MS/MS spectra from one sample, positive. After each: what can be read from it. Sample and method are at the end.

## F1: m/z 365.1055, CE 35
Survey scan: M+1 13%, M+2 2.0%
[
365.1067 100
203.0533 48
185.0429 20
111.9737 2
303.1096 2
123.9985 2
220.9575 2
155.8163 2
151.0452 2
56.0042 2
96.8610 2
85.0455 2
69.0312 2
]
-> Likely formula C12H22O11 ([M+Na]+, ion C12H22NaO11+). Estimated probability 0.80. RT = 53 s.
Assigned peaks: 69.0312 C2H6NaO+ | 185.0429 C6H10NaO5+ (C6H12O6 lost) | 203.0533 C6H12NaO6+ (C6H10O5 lost) | 365.1067 precursor

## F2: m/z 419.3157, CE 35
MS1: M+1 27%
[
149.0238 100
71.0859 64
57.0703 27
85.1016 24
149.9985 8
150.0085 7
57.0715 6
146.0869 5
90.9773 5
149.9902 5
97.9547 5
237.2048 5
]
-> Tentative formulas, best first: C26H43O4+, score 0.86. If C26H43O4+: peaks explained: 149.0238 C8H5O3+, 85.1016 C6H13+, 71.0859 C5H11+, 57.0703 C4H9+. RT = 34 s

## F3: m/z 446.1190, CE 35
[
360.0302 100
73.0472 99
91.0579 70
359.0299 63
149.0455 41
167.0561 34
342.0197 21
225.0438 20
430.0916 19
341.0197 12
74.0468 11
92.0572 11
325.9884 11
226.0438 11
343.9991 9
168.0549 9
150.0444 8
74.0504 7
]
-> Reads as siloxane background ion. Estimated probability 0.95. RT = 52 s

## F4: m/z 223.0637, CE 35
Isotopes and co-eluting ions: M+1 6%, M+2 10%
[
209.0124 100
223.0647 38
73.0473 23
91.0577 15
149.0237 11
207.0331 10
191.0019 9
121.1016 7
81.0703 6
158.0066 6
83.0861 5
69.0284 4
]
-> Reads as metal adduct ion. Estimated probability 0.55. RT = 34 s

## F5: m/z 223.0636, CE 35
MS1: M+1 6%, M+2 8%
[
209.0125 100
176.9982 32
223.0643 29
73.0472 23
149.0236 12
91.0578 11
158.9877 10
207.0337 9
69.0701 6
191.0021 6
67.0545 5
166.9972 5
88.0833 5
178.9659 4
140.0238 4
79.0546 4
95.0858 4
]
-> Reads as metal adduct ion. Estimated probability 0.55. RT = 58 s

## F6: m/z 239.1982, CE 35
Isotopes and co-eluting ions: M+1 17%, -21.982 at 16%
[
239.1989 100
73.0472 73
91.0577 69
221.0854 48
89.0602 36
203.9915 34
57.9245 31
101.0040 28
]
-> Reads as siloxane background ion. This scan alone may not settle the call. Estimated probability 0.93. RT = 58 s

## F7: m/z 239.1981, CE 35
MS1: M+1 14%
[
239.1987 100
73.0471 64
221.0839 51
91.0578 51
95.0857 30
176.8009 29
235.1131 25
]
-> Reads as siloxane background ion. Estimated probability 0.95. RT = 53 s

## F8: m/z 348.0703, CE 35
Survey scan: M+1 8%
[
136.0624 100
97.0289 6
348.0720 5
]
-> Likely adenosine 5'-monophosphate, Nc1ncnc2c1ncn2C1OC(COP(=O)(O)O)C(O)C1O or a close isomer (C10H14N5O7P, [M+H]+). Estimated probability 0.81. RT = 57 s.
Possible structures for C10H14N5O7P [M+H]+ (probability): adenosine 5'-monophosphate, Nc1ncnc2c1ncn2C1OC(COP(=O)(O)O)C(O)C1O 0.41 | 2'-Adenylic acid, Nc1ncnc2c1ncn2C1OC(CO)C(O)C1OP(=O)(O)O 0.11 | 3'-AMP, Nc1ncnc2c1ncn2C1OC(CO)C(OP(=O)(O)O)C1O 0.04 | Alpha-adenosine monophosphate, Nc1ncnc2ncn(C3OC(COP(=O)(O)O)C(O)C3O)c12 0.03 | none of these 0.41
Assigned peaks: 97.0289 C5H5O2+ | 136.0624 C5H6N5+ | 348.0720 precursor

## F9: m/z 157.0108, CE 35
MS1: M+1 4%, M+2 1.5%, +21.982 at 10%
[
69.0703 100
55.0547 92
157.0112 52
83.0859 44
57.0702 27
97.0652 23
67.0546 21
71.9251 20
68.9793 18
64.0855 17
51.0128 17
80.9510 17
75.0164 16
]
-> No annotation. RT = 56 s

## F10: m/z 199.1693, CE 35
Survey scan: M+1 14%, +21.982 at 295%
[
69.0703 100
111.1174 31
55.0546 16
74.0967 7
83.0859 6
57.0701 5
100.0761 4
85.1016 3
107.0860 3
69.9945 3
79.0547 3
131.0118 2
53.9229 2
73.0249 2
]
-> Likely formula C12H22O2 ([M+H]+, ion C12H23O2+). Estimated probability 0.88. RT = 34 s.
Assigned peaks: 55.0546 C4H7+ (C8H16O2 lost) | 57.0701 C4H9+ (C8H14O2 lost) | 69.0703 C5H9+ (C7H14O2 lost) | 83.0859 C6H11+ (C6H12O2 lost) | 111.1174 C8H15+ (C4H8O2 lost)

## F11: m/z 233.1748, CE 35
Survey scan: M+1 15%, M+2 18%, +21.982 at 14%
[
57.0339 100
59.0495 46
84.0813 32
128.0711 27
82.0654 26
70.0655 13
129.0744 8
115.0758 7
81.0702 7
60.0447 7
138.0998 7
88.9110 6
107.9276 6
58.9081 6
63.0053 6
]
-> Small ions: 115.0758 C6H11O2+, 84.0813 C5H10N+, 82.0654 C5H8N+, 70.0655 C4H8N+, 59.0495 C3H7O+, 57.0339 C3H5O+. Possible markers: 84.0813 (lysine or pipecolate immonium). RT = 48 s

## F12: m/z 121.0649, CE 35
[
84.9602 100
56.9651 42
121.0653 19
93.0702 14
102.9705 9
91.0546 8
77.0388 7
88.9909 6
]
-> Tentative composition C8H9O+. The call may need more than this one scan. Much of the strong signal is not assigned to this ion. The spectrum may be mixed. RT = 55 s

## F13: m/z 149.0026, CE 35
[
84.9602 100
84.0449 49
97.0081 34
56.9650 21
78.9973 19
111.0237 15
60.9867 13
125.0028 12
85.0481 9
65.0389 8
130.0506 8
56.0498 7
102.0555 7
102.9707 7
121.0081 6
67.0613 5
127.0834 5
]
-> Reads as calcium adduct ion (CaC5H5N2O+). Estimated probability 0.70. The spectrum may be mixed. RT = 55 s

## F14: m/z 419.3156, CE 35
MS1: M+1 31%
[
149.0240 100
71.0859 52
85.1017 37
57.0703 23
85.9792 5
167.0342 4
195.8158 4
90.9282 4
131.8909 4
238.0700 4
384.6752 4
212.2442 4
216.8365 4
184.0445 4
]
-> Tentative formulas, best first: C26H43O4+, score 0.90. The first would be C26H42O4 as [M+H]+. If C26H43O4+: fragment formulas: 167.0342 C8H7O4+, 149.0240 C8H5O3+, 85.1017 C6H13+, 71.0859 C5H11+, 57.0703 C4H9+. RT = 48 s

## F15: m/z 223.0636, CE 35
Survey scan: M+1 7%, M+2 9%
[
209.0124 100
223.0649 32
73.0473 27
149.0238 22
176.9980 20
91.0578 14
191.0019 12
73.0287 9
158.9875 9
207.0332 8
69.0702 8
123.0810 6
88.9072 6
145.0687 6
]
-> Reads as metal adduct ion. Estimated probability 0.55. RT = 53 s

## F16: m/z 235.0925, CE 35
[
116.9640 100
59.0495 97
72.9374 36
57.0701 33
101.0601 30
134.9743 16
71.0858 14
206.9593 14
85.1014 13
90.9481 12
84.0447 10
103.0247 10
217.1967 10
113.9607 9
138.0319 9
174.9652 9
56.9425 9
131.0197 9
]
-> Likely formula C8H14N2O6 ([M+H]+, ion C8H15N2O6+). Class: Carboxylic acids and derivatives. This scan alone may not settle the call. Estimated probability 0.93. The spectrum may be mixed. RT = 55 s.
Possible structures for C8H14N2O6 [M+H]+ (probability): H-glu-ser-oh, NC(CCC(=O)O)C(=O)NC(CO)C(=O)O 0.25 | NC(CCC(=O)NC(CO)C(=O)O)C(=O)O 0.04 | none of these 0.71
Assigned peaks: 57.0701 C4H9+ (C4H6N2O6 lost) | 59.0495 C3H7O+ (C5H8N2O5 lost) | 71.0858 C5H11+ (C3H4N2O6 lost) | 84.0447 C4H6NO+ (C4H9NO5 lost) | 85.1014 C6H13+ (C2H2N2O6 lost) | 101.0601 C5H9O2+ (C3H6N2O4 lost)

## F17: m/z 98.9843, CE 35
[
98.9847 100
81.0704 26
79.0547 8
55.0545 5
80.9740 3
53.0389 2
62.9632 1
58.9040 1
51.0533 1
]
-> Precursor loses H2O to 80.9740. RT = 50 s

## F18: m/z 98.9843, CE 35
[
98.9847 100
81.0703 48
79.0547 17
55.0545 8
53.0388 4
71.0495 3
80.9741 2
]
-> Unassigned. The spectrum may be mixed. RT = 55 s

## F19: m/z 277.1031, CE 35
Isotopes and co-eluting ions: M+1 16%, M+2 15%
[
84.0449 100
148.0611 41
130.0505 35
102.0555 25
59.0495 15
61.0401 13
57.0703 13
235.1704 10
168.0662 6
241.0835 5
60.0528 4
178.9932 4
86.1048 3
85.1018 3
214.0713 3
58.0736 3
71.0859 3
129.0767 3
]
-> [M+H]+ of C10H16N2O7, probably .gamma.-Glutamyl-L-glutamic Acid, NC(CCC(=O)NC(CCC(=O)O)C(=O)O)C(=O)O. Estimated probability 0.80. RT = 55 s.
Possible structures for C10H16N2O7 [M+H]+ (probability): .gamma.-Glutamyl-L-glutamic Acid, NC(CCC(=O)NC(CCC(=O)O)C(=O)O)C(=O)O 0.80 | Glu-glu, NC(CCC(=O)O)C(=O)NC(CCC(=O)O)C(=O)O 0.05 | none of these 0.15
Assigned peaks: 57.0703 C4H9+ | 59.0495 C3H7O+ | 84.0449 C4H6NO+ (C6H11NO6 lost) | 102.0555 C4H8NO2+ from *CCC(N)C(=O)O | 130.0505 C5H8NO3+ from *C(=O)CCC(N)C(=O)O | 148.0611 C5H10NO4+ from *NC(CCC(=O)O)C(=O)O | 168.0662 C8H10NO3+ (C2H7NO4 lost) | 241.0835 C10H13N2O5+ (2 H2O lost)

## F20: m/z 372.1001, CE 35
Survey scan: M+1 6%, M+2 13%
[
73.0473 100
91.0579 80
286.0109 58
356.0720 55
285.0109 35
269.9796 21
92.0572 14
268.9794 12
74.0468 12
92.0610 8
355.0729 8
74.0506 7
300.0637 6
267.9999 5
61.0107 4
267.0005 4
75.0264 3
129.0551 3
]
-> Reads as metal adduct ion. This scan alone may not settle the call. Estimated probability 0.91. RT = 46 s

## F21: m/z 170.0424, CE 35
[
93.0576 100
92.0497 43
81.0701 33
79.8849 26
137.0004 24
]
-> Composition C5H9NNaO4+; not identified further. This scan alone may not settle the call. Much of the strong signal is not assigned to this ion. The spectrum may be mixed. RT = 50 s

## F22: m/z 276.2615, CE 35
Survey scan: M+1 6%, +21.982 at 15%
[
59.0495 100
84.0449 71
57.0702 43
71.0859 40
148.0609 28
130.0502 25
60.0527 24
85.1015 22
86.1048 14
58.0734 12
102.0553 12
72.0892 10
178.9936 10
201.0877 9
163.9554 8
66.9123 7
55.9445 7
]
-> Likely formula C16H34O3 ([M+H]+, ion C16H35O3+). What was isolated is the M+1 isotope of that ion. Estimated probability 0.92. RT = 55 s

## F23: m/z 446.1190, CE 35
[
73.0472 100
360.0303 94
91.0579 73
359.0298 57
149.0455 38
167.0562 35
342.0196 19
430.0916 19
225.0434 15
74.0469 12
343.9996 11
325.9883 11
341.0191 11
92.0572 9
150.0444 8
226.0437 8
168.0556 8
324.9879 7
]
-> Reads as siloxane background ion. Estimated probability 0.95. RT = 46 s

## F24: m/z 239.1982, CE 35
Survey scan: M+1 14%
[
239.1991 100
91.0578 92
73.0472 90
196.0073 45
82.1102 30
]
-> Reads as siloxane background ion. This scan alone may not settle the call. Estimated probability 0.93. RT = 42 s

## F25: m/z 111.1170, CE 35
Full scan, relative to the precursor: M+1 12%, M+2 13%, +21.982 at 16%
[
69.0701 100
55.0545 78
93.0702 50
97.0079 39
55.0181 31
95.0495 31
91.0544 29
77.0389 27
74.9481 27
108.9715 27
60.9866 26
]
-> Composition C8H15+; not identified further. This scan alone may not settle the call. RT = 56 s

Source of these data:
Source: Vibrio cholerae
MS platform: Thermo Fusion Orbitrap
Material: bacterial cells
Strain: N16961 background
Method: rp pos
Dataset: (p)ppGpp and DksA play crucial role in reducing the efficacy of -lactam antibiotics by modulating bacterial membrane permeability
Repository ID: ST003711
